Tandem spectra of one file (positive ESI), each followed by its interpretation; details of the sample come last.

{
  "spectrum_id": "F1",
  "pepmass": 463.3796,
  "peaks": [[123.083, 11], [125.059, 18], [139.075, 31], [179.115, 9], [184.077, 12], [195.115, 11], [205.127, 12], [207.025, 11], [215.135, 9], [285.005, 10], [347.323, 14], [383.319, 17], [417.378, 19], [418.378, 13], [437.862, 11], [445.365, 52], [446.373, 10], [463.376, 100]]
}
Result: Composition C29H51O4+; not identified further. This scan alone may not settle the call. Elutes at 511 s.

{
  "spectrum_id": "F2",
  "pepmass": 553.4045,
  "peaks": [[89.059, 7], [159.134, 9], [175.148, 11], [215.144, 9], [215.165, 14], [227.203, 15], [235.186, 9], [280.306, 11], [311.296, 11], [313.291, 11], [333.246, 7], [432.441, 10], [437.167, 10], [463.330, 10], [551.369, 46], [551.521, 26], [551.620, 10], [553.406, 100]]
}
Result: Best ion formula, uncertain: C30H58NaO7+. Another ion of the same compound would help confirm this. Elutes at 529 s.

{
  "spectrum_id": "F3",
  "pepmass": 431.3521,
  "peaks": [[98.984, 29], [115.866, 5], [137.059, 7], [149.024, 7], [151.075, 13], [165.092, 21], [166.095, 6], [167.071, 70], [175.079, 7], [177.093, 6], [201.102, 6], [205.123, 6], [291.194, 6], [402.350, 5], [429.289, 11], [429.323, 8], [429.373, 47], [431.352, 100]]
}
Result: Best ion formula, uncertain: C28H47O3+. Elutes at 539 s.

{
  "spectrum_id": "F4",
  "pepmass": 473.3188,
  "peaks": [[98.986, 12], [147.117, 5, "C11H15+"], [173.042, 5], [241.174, 4], [249.067, 47, "C13H14O3P+"], [250.070, 5], [305.129, 34, "C17H22O3P+ (loss of C12H24)"], [306.133, 8], [361.095, 4], [361.133, 4], [361.193, 97, "C21H30O3P+ (loss of C8H16)"], [362.193, 13], [363.202, 5], [415.256, 4], [417.258, 43], [418.257, 12], [471.325, 25], [473.317, 100, "precursor"]]
}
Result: Ion C29H46O3P+, likely [M+H]+ of C29H45O3P; structure open. Likely class: Benzene and substituted derivatives. This scan alone may not settle the call. (p = 0.84). Elutes at 503 s.
Ranked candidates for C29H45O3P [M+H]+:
  bis(2,4-ditert-butylphenyl) methyl phosphite, COP(Oc1ccc(C(C)(C)C)cc1C(C)(C)C)Oc1ccc(C(C)(C)C)cc1C(C)(C)C 0.24
  CC(C)(C)c1ccc(OP(C)(=O)Oc2ccc(C(C)(C)C)cc2C(C)(C)C)c(C(C)(C)C)c1 0.07
  Cc1cc(C(C)(C)C)c(OP(O)Oc2ccc(C(C)(C)C)cc2C(C)(C)C)c(C(C)(C)C)c1 0.03
  none of these 0.66

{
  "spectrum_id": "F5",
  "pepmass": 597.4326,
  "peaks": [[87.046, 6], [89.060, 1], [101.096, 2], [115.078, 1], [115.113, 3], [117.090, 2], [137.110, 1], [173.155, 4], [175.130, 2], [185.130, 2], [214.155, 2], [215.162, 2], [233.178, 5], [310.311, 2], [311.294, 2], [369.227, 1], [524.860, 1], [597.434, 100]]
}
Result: Best ion formula, uncertain: C32H62NaO8+. Another ion of the same compound would help confirm this. Elutes at 524 s.

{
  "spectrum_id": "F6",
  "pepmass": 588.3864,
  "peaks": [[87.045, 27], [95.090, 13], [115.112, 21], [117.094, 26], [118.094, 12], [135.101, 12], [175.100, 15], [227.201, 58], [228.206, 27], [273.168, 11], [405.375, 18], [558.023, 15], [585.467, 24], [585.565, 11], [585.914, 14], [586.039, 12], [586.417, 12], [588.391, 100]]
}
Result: By mass alone: 135.101 C6H15O3+, 115.112 C7H15O+, 87.045 C4H7O2+. Elutes at 518 s.

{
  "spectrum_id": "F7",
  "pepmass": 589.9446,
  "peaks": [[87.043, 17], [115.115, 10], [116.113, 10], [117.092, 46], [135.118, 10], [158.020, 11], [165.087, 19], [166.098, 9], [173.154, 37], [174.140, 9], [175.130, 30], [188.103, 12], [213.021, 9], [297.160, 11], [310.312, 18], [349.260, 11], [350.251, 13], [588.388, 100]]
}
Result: By mass alone: 173.154 C10H21O2+, 87.043 C4H7O2+. Elutes at 520 s.

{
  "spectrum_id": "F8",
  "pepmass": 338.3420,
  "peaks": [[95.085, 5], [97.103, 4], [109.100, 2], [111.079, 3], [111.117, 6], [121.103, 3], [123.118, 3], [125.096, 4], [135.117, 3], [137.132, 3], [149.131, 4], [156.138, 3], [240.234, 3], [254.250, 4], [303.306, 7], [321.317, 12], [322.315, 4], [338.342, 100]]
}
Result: Composition C22H44NO+; not identified further. This scan alone may not settle the call. Elutes at 502 s.

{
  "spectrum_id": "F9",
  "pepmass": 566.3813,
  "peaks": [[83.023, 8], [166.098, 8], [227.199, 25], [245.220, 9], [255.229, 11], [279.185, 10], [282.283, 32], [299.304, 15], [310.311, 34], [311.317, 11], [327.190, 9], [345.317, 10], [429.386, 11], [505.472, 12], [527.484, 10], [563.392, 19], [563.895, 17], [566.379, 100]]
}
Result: Best ion formula, uncertain: C28H57NO8P+. Elutes at 519 s.

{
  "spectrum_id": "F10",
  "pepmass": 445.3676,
  "peaks": [[85.102, 6], [126.129, 6], [129.141, 8], [164.086, 13], [165.091, 100, "C10H13O2+"], [166.096, 9], [175.111, 8, "C12H15O+"], [178.097, 10], [184.888, 6], [205.177, 8], [264.209, 7], [311.292, 18], [346.276, 9], [403.318, 7, "C26H43O3+ (loss of C3H6)"], [427.354, 48, "C29H47O2+ (loss of H2O)"], [428.364, 49, "C29H48O2+•"], [429.366, 23], [445.361, 8, "precursor"]]
}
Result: Ion C29H49O3+, likely [M+H]+ of C29H48O3; structure open. (p = 0.71). Elutes at 487 s.

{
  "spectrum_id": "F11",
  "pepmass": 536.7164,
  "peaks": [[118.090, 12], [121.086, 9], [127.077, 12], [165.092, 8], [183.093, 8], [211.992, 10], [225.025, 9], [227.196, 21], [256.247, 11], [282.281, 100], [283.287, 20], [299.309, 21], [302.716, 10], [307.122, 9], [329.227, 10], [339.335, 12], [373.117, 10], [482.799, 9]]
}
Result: By mass alone: 165.092 C10H13O2+, 121.086 C5H13O3+. Elutes at 522 s.

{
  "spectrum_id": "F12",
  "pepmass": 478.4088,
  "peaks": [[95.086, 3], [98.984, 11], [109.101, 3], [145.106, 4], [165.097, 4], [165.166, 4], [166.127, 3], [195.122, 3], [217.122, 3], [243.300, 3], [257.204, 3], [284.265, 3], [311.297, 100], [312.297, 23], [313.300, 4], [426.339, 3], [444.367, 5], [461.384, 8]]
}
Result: Composition C26H56NO6+; not identified further. Much of the strong signal is not assigned to this ion. Elutes at 492 s.

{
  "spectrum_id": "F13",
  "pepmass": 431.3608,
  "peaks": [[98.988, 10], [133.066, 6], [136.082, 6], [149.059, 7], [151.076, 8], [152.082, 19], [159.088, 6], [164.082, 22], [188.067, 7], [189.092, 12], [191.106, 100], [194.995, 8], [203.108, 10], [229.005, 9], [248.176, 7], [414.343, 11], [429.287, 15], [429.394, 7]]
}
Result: Tentative formulas, best first: C27H47N2O2+ 0.08. Elutes at 509 s.

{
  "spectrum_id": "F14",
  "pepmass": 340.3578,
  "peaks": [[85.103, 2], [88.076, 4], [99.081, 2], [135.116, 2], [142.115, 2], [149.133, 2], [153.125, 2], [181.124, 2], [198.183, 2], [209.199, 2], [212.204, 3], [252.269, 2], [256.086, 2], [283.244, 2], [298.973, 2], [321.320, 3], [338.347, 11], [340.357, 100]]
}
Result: Composition C22H46NO+; not identified further. This scan alone may not settle the call. Elutes at 514 s.

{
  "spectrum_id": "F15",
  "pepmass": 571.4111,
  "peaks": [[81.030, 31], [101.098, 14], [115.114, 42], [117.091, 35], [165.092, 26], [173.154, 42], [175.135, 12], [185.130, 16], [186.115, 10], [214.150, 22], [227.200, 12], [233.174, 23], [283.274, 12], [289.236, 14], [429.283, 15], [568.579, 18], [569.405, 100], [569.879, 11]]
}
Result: By mass alone: 173.154 C10H21O2+, 117.091 C6H13O2+. Elutes at 512 s.

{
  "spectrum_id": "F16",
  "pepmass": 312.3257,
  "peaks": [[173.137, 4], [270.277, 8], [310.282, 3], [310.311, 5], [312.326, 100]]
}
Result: Ion C20H42NO+, likely [M+H]+ of C20H41NO; structure open. Elutes at 495 s.

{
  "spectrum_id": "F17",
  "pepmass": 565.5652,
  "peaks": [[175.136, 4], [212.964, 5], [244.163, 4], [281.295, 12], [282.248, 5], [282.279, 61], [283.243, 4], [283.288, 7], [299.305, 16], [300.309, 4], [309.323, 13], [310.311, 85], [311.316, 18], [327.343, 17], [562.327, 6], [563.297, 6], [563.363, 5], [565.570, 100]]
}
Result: Tentative formulas, best first: C36H73N2O2+ 0.25. Elutes at 530 s.

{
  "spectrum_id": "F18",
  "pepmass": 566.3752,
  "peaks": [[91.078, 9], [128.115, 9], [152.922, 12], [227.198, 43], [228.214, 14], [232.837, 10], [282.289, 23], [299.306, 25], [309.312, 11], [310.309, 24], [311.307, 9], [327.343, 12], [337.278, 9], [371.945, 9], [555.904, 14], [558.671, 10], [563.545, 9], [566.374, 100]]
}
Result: Unknown. Elutes at 520 s.

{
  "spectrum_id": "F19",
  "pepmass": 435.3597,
  "peaks": [[95.088, 4], [98.984, 100, "H4O4P+"], [111.119, 4], [116.992, 5], [123.167, 4], [169.194, 4], [194.995, 10], [196.156, 5], [200.009, 4], [210.997, 5], [229.005, 5], [251.082, 4], [267.172, 6, "C12H28O4P+ (loss of C12H24)"], [311.295, 25], [312.293, 7], [388.221, 5], [418.230, 5], [433.306, 7]]
}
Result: Tentatively didodecyl hydrogen phosphate, CCCCCCCCCCCCOP(=O)(O)OCCCCCCCCCCCC or a related isomer (C24H51O4P, [M+H]+). (p = 0.59). Elutes at 494 s.
Ranked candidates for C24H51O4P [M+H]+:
  didodecyl hydrogen phosphate, CCCCCCCCCCCCOP(=O)(O)OCCCCCCCCCCCC 0.59
  Tris(2-ethylhexyl)phosphate, CCCCC(CC)COP(=O)(OCC(CC)CCCC)OCC(CC)CCCC 0.05
  none of these 0.36

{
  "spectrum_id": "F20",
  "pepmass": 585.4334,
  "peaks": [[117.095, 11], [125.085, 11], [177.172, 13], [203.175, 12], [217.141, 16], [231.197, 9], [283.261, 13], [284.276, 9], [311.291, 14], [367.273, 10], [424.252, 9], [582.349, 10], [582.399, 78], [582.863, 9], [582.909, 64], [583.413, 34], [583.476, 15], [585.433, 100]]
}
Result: Best ion formula, uncertain: C33H61O8+. This scan alone may not settle the call. Much of the strong signal is not assigned to this ion. Elutes at 512 s.

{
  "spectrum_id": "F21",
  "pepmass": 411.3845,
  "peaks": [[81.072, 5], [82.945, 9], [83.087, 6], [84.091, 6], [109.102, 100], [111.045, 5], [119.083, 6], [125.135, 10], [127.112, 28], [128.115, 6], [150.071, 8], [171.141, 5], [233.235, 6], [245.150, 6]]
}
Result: Composition C26H51O3+; not identified further. This scan alone may not settle the call. Elutes at 503 s.

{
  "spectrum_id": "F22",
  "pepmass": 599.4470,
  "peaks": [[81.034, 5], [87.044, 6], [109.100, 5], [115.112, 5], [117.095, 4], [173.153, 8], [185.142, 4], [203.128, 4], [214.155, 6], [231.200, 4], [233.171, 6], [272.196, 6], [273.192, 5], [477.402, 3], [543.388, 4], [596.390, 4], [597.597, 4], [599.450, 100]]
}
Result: Best ion formula, uncertain: C32H64NaO8+. This scan alone may not settle the call. Elutes at 519 s.

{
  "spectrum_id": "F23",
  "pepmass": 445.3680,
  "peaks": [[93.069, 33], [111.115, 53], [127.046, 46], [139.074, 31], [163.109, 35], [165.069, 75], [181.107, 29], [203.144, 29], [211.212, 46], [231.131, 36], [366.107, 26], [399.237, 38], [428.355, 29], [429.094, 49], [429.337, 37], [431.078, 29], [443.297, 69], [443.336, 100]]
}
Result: Best ion formula, uncertain: C29H49O3+. Elutes at 527 s.

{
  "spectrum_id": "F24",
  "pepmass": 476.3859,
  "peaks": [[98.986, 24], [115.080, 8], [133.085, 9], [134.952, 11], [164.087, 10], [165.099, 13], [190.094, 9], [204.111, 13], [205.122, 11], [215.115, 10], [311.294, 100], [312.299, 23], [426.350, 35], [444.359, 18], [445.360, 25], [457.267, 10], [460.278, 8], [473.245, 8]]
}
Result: Best ion formula, uncertain: C26H55NO4P+. Another ion of the same compound would help confirm this. Elutes at 494 s.

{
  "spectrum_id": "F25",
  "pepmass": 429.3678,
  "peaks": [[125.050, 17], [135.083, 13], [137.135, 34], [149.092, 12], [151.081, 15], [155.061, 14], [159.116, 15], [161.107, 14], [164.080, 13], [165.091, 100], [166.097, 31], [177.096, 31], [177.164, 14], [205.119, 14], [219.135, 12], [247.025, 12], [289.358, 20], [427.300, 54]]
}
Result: By mass alone: 161.107 C10H13N2+, 159.116 C12H15+, 149.092 C5H13N2O3+. Elutes at 497 s.

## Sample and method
Sample origin: Homo sapiens
Instrument: maXis
Study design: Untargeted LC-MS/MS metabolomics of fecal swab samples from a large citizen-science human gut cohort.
Material: feces
Clinical group: unhealthy (not otherwise specified)
Extract: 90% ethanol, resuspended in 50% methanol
Title: AmericanGut3K dataset
